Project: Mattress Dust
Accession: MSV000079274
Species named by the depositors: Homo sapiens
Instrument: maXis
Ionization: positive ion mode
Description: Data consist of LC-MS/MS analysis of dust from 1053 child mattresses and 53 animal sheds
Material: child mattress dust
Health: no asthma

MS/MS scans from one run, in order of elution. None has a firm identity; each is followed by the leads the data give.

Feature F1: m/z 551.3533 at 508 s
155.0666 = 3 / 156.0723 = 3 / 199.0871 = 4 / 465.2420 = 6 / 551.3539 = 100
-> Ion formula probably C31H51O8+. A better scan would help confirm this.

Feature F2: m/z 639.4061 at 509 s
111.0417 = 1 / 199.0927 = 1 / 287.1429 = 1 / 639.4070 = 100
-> [M+Na]+ of C33H60O10; best candidate, uncertain: Nonoxynol-9, CCCCCCCCCc1ccc(OCCOCCOCCOCCOCCOCCOCCOCCOCCO)cc1.
Annotated peaks: m/z 111.0417 C4H8NaO2+ | m/z 199.0927 C8H16NaO4+ | m/z 639.4070 C33H60NaO10+ precursor
Ranked candidates for C33H60O10 [M+Na]+: Nonoxynol-9, CCCCCCCCCc1ccc(OCCOCCOCCOCCOCCOCCOCCOCCOCCO)cc1, p=0.58 | CCCCCCCCCOCCOCCOCCOCCOCCOCCOCCOCCOCCOc1ccccc1, p=0.07 | CCCCCCCCCc1ccccc1OCCOCCOCCOCCOCCOCCOCCOCCOCCO, p=0.06 | not listed, p=0.29

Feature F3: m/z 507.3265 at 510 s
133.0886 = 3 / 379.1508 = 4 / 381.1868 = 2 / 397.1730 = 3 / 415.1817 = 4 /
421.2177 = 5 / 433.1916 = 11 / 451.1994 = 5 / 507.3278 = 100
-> Ion formula probably C29H47O7+. A better scan would help confirm this.

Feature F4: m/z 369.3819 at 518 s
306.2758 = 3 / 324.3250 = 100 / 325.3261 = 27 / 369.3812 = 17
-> [M+H]+ of C23H48N2O; probably Stearamidopropyl dimethylamine, CCCCCCCCCCCCCCCCCC(=O)NCCCN(C)C or a near isomer.
Annotated peaks: m/z 324.3250 C21H42NO+ (loss of C2H7N) | m/z 369.3812 C23H49N2O+ precursor
Ranked candidates for C23H48N2O [M+H]+: Stearamidopropyl dimethylamine, CCCCCCCCCCCCCCCCCC(=O)NCCCN(C)C, p=0.80 | not listed, p=0.20

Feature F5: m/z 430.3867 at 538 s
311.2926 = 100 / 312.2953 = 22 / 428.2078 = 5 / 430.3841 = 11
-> Tentatively bis(2-hydroxyethyl)-methyl-(2-octadecanoyloxyethyl)azanium, CCCCCCCCCCCCCCCCCC(=O)OCC[N+](C)(CCO)CCO or a related isomer (C25H52NO4, [M]+).
Annotated peaks: m/z 311.2926 C20H39O2+ (loss of C5H13NO2) | m/z 430.3841 C25H52NO4+ precursor
Ranked candidates: bis(2-hydroxyethyl)-methyl-(2-octadecanoyloxyethyl)azanium, CCCCCCCCCCCCCCCCCC(=O)OCC[N+](C)(CCO)CCO as [M]+, p=0.62 | 2-(2-prop-2-enoxyethoxy)ethyl octadecanoate, C=CCOCCOCCOC(=O)CCCCCCCCCCCCCCCCC as [M+NH4]+, p=0.04 | 2-[2-[2-(methylamino)ethoxy]ethoxy]ethyl octadecanoate, CCCCCCCCCCCCCCCCCC(=O)OCCOCCOCCNC as [M+H]+, p=0.03 | not listed, p=0.31

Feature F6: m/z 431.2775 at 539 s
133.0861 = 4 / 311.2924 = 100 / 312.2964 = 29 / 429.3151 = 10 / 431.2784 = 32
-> Ion formula probably C26H39O5+. A better scan would help confirm this.

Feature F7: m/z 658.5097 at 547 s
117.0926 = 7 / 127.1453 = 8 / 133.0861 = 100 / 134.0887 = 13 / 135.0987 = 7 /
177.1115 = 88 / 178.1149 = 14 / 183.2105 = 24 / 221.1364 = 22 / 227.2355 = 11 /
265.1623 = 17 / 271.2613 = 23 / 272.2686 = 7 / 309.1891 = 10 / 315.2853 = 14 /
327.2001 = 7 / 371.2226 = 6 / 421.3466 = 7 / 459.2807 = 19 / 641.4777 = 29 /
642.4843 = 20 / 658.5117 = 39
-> Tentatively C13-Alcohol-10-ethoxylate, CCCCCCCCCCCCCOCCOCCOCCOCCOCCOCCOCCOCCOCCOCCO or a related isomer (C33H68O11, [M+NH4]+). Class: Organooxygen compounds.
Annotated peaks: m/z 117.0926 C6H13O2+ | m/z 133.0861 C6H13O3+ | m/z 177.1115 C8H17O4+ | m/z 183.2105 C13H27+ | m/z 221.1364 C10H21O5+ | m/z 227.2355 C15H31O+ | m/z 265.1623 C12H25O6+ | m/z 271.2613 C17H35O2+ | m/z 309.1891 C14H29O7+ | m/z 327.2001 C14H31O8+ | m/z 459.2807 C20H43O11+ (loss of C13H29N) | m/z 641.4777 C33H69O11+ (loss of NH3) | m/z 642.4843 C32H68NO11+ (loss of CH4) | m/z 658.5117 C33H72NO11+ precursor
Ranked candidates for C33H68O11 [M+NH4]+: C13-Alcohol-10-ethoxylate, CCCCCCCCCCCCCOCCOCCOCCOCCOCCOCCOCCOCCOCCOCCO, p=0.41 | CC(C)CCCCCCCCCCOCCOCCOCCOCCOCCOCCOCCOCCOCCOCCO, p=0.04 | not listed, p=0.55

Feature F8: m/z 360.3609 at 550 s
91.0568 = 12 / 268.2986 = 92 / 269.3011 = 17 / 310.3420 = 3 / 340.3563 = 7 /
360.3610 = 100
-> Tentatively Cetalkonium, CCCCCCCCCCCCCCCC[N+](C)(C)Cc1ccccc1 or a related isomer (C25H46N, [M]+). A better scan would help confirm this.
Annotated peaks: m/z 268.2986 C18H38N+ (loss of C7H8) | m/z 360.3610 C25H46N+ precursor
Ranked candidates for C25H46N [M]+: Cetalkonium, CCCCCCCCCCCCCCCC[N+](C)(C)Cc1ccccc1, p=0.58 | benzyl-diethyl-tetradecylazanium, CCCCCCCCCCCCCC[N+](CC)(CC)Cc1ccccc1, p=0.04 | benzyl-ethyl-methyl-pentadecylazanium, CCCCCCCCCCCCCCC[N+](C)(CC)Cc1ccccc1, p=0.03 | benzyl(trihexyl)azanium, CCCCCC[N+](CCCCCC)(CCCCCC)Cc1ccccc1, p=0.03 | not listed, p=0.32

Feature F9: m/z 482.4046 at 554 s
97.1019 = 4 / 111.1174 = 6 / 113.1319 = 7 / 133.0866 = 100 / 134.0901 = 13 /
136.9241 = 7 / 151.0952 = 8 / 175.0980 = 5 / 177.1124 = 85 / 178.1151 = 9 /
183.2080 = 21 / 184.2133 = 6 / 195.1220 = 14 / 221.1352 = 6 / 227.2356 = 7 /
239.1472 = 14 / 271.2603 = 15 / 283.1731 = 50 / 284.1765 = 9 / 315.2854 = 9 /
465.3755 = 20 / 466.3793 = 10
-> Likely formula C25H52O7 ([M+NH4]+, ion C25H56NO7+).
Annotated peaks: m/z 97.1019 C7H13+ | m/z 111.1174 C8H15+ | m/z 113.1319 C8H17+ | m/z 151.0952 C6H15O4+ | m/z 175.0980 C8H15O4+ | m/z 195.1220 C8H19O5+ | m/z 227.2356 C15H31O+ | m/z 239.1472 C10H23O6+ | m/z 283.1731 C12H27O7+ (loss of C13H29N) | m/z 465.3755 C25H53O7+ (loss of NH3)
Ranked candidates for C25H52O7 [M+NH4]+: CCCCCCCCCCCCCOCCOCCOCCOCCOCCOCCO, p=0.24 | CCCCCCCCCCCC(C)OCCOCCOCCOCCOCCOCCO (in silico), p=0.08 | not listed, p=0.68

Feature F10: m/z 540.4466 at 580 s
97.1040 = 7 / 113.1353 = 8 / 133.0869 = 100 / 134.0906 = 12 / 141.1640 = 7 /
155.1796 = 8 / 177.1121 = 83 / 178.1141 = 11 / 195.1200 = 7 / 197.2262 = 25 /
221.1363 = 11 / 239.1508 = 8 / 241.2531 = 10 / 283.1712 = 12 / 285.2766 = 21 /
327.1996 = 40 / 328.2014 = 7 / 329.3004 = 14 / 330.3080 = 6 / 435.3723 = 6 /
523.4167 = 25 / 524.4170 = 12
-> Likely formula C28H58O8 ([M+NH4]+, ion C28H62NO8+). A better scan would help confirm this.
Annotated peaks: m/z 141.1640 C10H21+ | m/z 155.1796 C11H23+ | m/z 197.2262 C14H29+ | m/z 239.1508 C10H23O6+ | m/z 241.2531 C16H33O+ | m/z 285.2766 C18H37O2+ | m/z 327.1996 C14H31O8+ | m/z 523.4167 C28H59O8+ (loss of NH3) | m/z 524.4170 C27H58NO8+ (loss of CH4)
Ranked candidates for C28H58O8 [M+NH4]+: CCCCCCCCCCCCCCOCCOCCOCCOCCOCCOCCOCCO, p=0.36 | not listed, p=0.64

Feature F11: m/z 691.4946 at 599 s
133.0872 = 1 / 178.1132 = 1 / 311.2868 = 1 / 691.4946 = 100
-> Ion formula probably C35H72NaO11+. A better scan would help confirm this.

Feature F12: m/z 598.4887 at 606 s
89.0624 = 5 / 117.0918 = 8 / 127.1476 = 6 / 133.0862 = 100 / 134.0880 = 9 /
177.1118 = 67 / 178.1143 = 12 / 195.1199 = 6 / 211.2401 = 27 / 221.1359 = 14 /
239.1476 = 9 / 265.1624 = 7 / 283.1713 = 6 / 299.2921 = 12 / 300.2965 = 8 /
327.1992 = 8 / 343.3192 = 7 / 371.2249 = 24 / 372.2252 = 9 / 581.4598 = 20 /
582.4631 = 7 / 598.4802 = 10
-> Tentatively CCCCCCCCCCCCCCCOCCOCCOCCOCCOCCOCCOCCOCCO or a related isomer (C31H64O9, [M+NH4]+).
Annotated peaks: m/z 117.0918 C6H13O2+ | m/z 127.1476 C9H19+ | m/z 211.2401 C15H31+ | m/z 239.1476 C10H23O6+ | m/z 265.1624 C12H25O6+ | m/z 299.2921 C19H39O2+ | m/z 327.1992 C14H31O8+ | m/z 371.2249 C16H35O9+ | m/z 372.2252 C15H34NO9+ | m/z 581.4598 C31H65O9+ (loss of NH3)
Ranked candidates for C31H64O9 [M+NH4]+: CCCCCCCCCCCCCCCOCCOCCOCCOCCOCCOCCOCCOCCO, p=0.41 | not listed, p=0.59

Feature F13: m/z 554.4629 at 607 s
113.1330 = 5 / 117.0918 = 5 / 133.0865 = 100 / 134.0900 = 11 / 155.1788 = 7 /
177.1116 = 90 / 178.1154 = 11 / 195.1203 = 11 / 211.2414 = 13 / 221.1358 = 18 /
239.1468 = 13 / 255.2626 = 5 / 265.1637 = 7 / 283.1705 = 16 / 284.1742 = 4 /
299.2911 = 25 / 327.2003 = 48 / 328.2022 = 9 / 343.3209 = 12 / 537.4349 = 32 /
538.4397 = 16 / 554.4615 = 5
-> Tentatively CCCCCCCCCCCCCCCOCCOCCOCCOCCOCCOCCOCCO or a related isomer (C29H60O8, [M+NH4]+).
Annotated peaks: m/z 113.1330 C8H17+ | m/z 117.0918 C6H13O2+ | m/z 155.1788 C11H23+ | m/z 195.1203 C8H19O5+ | m/z 211.2414 C15H31+ | m/z 239.1468 C10H23O6+ | m/z 265.1637 C12H25O6+ | m/z 299.2911 C19H39O2+ | m/z 327.2003 C14H31O8+ | m/z 537.4349 C29H61O8+ (loss of NH3) | m/z 554.4615 C29H64NO8+ precursor
Ranked candidates for C29H60O8 [M+NH4]+: CCCCCCCCCCCCCCCOCCOCCOCCOCCOCCOCCOCCO, p=0.55 | not listed, p=0.45

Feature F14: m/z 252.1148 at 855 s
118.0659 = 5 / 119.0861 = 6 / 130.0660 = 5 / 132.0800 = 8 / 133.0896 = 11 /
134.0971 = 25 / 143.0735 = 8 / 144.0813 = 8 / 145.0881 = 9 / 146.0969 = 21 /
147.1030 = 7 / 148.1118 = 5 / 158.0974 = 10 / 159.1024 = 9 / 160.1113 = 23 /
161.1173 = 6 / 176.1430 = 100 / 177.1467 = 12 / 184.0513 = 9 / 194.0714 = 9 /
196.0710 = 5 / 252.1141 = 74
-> Ranked ion formulas (unconfirmed): C14H19ClNO+ (score 0.43, explains 88%).

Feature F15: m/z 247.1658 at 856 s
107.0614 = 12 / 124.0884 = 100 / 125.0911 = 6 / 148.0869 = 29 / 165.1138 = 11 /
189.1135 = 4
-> Ion formula probably C12H19N6+.
Annotated peaks: m/z 107.0614 C6H7N2+ (loss of C6H12N4) | m/z 124.0884 C6H10N3+ (loss of C6H9N3) | m/z 148.0869 C8H10N3+ (loss of C4H9N3) | m/z 165.1138 C8H13N4+ (loss of C4H6N2) | m/z 189.1135 C10H13N4+ (loss of C2H6N2)
